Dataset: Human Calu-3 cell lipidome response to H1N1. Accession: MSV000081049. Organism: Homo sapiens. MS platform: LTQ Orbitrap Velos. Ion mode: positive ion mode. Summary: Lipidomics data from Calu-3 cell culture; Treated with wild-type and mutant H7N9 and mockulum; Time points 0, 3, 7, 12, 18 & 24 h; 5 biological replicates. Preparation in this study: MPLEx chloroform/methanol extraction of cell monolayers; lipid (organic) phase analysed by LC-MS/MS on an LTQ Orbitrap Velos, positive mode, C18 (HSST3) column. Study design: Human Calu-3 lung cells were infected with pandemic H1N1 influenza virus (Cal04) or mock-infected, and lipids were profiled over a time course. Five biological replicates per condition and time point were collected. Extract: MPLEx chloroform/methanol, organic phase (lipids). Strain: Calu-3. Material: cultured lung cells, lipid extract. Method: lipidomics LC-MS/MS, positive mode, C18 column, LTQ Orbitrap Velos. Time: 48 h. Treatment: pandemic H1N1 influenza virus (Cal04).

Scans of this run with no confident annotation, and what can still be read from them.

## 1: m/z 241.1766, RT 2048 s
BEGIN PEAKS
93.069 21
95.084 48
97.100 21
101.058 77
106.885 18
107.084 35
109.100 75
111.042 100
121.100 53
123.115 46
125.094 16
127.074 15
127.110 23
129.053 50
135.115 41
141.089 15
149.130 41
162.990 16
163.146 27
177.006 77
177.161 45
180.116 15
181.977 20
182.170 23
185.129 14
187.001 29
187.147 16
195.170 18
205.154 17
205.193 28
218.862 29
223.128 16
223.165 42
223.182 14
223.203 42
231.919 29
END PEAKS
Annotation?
Neutral losses: CH2O2 to 195.170, CH2O2 + H2O to 177.161.

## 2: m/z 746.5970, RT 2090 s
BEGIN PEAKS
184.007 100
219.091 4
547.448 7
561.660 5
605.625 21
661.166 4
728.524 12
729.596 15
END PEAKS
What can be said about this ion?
Formula candidates: C42H86NO5P2+ 0.10.

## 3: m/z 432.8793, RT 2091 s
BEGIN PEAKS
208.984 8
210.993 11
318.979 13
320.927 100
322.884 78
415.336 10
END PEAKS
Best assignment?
Reads as inorganic or metal-containing ion. A better scan would help confirm this.
